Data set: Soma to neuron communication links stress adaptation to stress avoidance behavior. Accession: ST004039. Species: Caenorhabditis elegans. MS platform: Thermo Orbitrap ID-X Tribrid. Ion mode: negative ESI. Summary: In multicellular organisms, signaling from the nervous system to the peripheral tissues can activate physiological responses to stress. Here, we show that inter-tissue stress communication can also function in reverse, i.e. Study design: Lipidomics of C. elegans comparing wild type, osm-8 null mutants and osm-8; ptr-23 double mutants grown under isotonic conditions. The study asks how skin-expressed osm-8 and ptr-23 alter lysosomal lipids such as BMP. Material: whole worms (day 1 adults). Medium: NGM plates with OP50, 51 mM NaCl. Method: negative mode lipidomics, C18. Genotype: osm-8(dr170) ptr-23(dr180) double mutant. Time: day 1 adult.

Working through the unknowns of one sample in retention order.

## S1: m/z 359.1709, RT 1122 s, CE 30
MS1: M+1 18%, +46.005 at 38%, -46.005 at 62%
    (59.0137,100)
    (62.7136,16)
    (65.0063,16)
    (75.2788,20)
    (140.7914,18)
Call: Ion formula C17H27O8-; adduct and structure open. This scan alone may not settle the call.
Peak formulas, by exact mass: 59.0137 C2H3O2-

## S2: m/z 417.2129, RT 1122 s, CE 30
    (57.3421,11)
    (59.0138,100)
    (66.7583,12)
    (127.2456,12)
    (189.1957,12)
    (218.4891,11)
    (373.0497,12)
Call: Ion formula C20H33O9-; adduct and structure open. This scan alone may not settle the call. The spectrum may be mixed.
Peak formulas, by exact mass: 59.0138 C2H3O2-

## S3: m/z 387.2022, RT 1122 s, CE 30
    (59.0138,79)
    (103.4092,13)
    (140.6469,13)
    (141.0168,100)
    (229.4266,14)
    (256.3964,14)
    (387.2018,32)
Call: Ion formula probably C19H31O8-. This scan alone may not settle the call. Some main peaks are unassigned, so the spectrum may be mixed. The spectrum may be mixed.

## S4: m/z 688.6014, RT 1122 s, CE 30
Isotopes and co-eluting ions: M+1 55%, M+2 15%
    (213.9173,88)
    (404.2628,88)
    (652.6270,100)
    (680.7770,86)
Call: Reads as inorganic or metal-containing ion.

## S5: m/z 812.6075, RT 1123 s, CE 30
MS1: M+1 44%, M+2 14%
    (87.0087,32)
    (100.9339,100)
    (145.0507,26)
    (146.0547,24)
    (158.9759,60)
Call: No formula scored well. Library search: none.

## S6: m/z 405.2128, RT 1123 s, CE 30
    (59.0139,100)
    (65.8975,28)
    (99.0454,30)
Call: Ion formula probably C19H33O9-. The spectrum may be mixed.
Peak formulas, by exact mass: 99.0454 C5H7O2-; 59.0139 C2H3O2-

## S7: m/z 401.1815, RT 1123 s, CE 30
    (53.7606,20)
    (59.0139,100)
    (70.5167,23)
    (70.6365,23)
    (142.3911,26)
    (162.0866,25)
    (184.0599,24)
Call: Ion formula C19H29O9-; adduct and structure open. This scan alone may not settle the call. The spectrum may be mixed.

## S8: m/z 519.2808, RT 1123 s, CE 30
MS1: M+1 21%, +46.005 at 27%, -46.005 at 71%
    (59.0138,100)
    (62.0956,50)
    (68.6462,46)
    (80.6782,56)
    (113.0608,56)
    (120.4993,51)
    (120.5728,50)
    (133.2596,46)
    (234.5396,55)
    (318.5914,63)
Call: Ion formula probably C25H43O11-. Another ion of the same compound would help confirm this. Some main peaks are unassigned, so the spectrum may be mixed.

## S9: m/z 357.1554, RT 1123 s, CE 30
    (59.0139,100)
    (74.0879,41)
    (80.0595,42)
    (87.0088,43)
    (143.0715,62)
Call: Ion formula C17H25O8-; adduct and structure open. This scan alone may not settle the call. The spectrum may be mixed.
Peak formulas, by exact mass: 143.0715 C7H11O3-; 87.0088 C3H3O3-; 59.0139 C2H3O2-

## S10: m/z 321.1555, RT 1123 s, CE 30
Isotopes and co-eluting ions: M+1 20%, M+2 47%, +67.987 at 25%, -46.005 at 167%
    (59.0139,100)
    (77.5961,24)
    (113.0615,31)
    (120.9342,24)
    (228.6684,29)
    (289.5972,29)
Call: Ion formula probably C14H25O8-.
Peak formulas, by exact mass: 113.0615 C6H9O2-; 59.0139 C2H3O2-

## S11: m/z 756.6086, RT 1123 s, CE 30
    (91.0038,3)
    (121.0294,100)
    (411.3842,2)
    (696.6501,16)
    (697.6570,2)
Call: Ion formula probably C44H83O9-. What was isolated is the M+1 isotope of that ion. The spectrum may be mixed.

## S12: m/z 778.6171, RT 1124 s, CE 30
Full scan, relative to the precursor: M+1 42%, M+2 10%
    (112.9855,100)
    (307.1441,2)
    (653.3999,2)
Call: Ion formula probably C44H85NNaO8-. Another ion of the same compound would help confirm this.
Peak formulas, by exact mass: 112.9855 C2H2NaO4-

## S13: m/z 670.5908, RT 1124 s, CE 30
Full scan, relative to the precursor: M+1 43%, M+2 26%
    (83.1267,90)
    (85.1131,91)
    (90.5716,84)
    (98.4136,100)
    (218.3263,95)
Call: Ion formula C41H81ClNO3-; adduct and structure open. Another ion of the same compound would help confirm this. Some main peaks are unassigned, so the spectrum may be mixed.

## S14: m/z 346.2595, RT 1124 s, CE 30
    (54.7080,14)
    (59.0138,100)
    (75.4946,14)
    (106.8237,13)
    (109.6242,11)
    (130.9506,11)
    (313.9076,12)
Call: Ion formula C18H36NO5-; adduct and structure open.
Peak formulas, by exact mass: 59.0138 C2H3O2-

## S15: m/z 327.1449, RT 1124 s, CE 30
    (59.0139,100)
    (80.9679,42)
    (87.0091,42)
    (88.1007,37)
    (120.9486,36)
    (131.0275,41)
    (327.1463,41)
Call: Ion formula probably C16H23O7-. Another ion of the same compound would help confirm this. The spectrum may be mixed.

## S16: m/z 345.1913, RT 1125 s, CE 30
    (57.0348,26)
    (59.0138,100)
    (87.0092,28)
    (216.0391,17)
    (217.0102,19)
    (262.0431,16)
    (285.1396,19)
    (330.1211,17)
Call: Ion formula C17H29O7-; adduct and structure open. This scan alone may not settle the call. The spectrum may be mixed.
Peak formulas, by exact mass: 87.0092 C3H3O3-; 59.0138 C2H3O2-; 57.0348 C3H5O-

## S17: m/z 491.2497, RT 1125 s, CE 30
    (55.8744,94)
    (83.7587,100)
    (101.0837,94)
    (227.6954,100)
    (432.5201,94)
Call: Ion formula probably C23H39O11-. Another ion of the same compound would help confirm this. Some main peaks are unassigned, so the spectrum may be mixed.

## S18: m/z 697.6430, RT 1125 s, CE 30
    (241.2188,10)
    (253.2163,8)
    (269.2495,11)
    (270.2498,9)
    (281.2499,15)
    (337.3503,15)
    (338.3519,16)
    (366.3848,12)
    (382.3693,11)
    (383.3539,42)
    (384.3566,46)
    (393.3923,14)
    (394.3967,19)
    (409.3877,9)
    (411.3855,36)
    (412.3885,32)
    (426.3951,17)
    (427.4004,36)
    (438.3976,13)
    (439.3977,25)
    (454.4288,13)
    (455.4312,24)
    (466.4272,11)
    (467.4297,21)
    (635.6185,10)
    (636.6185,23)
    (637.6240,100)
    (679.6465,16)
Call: Mass differences fit C2H4O2 to 637.6240. No formula scored well. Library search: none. The spectrum may be mixed.

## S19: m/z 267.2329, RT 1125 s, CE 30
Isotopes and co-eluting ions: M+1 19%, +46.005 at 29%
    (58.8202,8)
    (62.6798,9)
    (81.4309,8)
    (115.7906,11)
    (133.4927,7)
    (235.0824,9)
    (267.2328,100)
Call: Ion formula C17H31O2-; adduct and structure open. This scan alone may not settle the call.
